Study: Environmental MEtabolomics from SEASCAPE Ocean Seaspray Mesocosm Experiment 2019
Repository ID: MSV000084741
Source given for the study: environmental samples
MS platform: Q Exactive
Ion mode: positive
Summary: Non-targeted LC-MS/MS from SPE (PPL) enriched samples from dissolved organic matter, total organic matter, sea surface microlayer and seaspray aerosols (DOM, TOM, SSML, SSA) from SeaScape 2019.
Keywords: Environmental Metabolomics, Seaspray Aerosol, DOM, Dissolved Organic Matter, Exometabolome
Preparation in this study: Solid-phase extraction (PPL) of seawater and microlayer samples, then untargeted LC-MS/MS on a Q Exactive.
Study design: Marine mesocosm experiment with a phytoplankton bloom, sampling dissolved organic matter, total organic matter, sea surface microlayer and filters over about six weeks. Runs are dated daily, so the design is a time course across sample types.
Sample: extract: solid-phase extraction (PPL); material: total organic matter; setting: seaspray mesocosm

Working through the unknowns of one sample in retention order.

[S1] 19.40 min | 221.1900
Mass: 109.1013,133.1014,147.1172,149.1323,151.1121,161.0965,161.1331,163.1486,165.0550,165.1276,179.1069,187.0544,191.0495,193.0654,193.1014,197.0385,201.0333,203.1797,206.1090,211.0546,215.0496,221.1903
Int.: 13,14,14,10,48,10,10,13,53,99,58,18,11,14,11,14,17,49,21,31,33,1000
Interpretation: C15H25O+; most likely C15H24O as [M+H]+. No structure assigned.

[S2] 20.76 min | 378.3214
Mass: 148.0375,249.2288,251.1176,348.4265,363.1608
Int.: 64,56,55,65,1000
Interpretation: Ion formula C20H44NO5+; adduct and structure open. A better scan would help confirm this.

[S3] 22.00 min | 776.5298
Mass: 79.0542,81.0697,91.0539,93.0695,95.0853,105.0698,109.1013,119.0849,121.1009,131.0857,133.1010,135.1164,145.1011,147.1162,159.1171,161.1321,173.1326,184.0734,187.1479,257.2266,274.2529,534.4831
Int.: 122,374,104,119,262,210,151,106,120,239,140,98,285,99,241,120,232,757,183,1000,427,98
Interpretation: By mass alone: 173.1326 C13H17+, 161.1321 C12H17+, 159.1171 C12H15+, 147.1162 C11H15+, 145.1011 C11H13+, 135.1164 C10H15+, 133.1010 C10H13+, 131.0857 C10H11+, 121.1009 C9H13+, 109.1013 C8H13+, 105.0698 C8H9+, 95.0853 C7H11+, 93.0695 C7H9+, 91.0539 C7H7+, 81.0697 C6H9+, 79.0542 C6H7+. No formula scored well. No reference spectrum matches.

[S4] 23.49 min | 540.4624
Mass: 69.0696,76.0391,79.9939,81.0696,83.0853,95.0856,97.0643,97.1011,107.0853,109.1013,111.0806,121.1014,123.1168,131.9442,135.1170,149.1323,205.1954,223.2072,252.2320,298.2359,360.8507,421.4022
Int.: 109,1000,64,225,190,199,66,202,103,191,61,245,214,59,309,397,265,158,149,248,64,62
ion: C5H9+,C2H6NO2+,-,C6H9+,C6H11+,C7H11+,C6H9O+,C7H13+,C8H11+,C8H13+,C7H11O+,C9H13+,C9H15+,-,C10H15+,C11H17+,C15H25+,-,C16H30NO+,-,-,-
Interpretation: Tentatively CC(C)CCCCCCCCCCCC(=O)OC(CCCCCCCCCC(C)C)CC(=O)NCC(=O)O or a related isomer (C32H61NO5, [M+H]+).
Ranked candidates for C32H61NO5 [M+H]+: 26% CC(C)CCCCCCCCCCCC(=O)OC(CCCCCCCCCC(C)C)CC(=O)NCC(=O)O | 9% 2-(8-pentadecanoyloxypentadecanoylamino)acetic acid, CCCCCCCCCCCCCCC(=O)OC(CCCCCCC)CCCCCCC(=O)NCC(=O)O | 65% not listed

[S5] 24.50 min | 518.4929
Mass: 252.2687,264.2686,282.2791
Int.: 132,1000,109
ion: C17H34N+,C18H34N+,C18H36NO+
Interpretation: Tentatively the lipid Cer 34:2;O2 (C34H65NO3, [M+H-H2O]+).

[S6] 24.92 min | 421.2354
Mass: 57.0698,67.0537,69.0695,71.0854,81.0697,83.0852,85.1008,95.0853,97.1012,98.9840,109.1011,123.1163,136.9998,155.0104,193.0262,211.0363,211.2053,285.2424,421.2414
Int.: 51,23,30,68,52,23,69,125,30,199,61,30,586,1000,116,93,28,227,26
ion: C4H9+,-,-,C5H11+,C6H9+,-,C6H13+,C7H11+,-,H4O4P+,C8H13+,-,C3H6O4P+,C3H8O5P+,C6H10O5P+,C6H12O6P+,-,C17H33O3+ loss of C3H5O4P,-
Interpretation: Likely the lipid LPG 14:0 (C20H41O9P, [M+H-2H2O]+).

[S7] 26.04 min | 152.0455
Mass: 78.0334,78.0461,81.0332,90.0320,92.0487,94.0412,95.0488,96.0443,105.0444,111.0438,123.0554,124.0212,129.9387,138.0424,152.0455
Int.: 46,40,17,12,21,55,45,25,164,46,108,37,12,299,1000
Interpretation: Ion formula C6H6N3O2+; adduct and structure open.
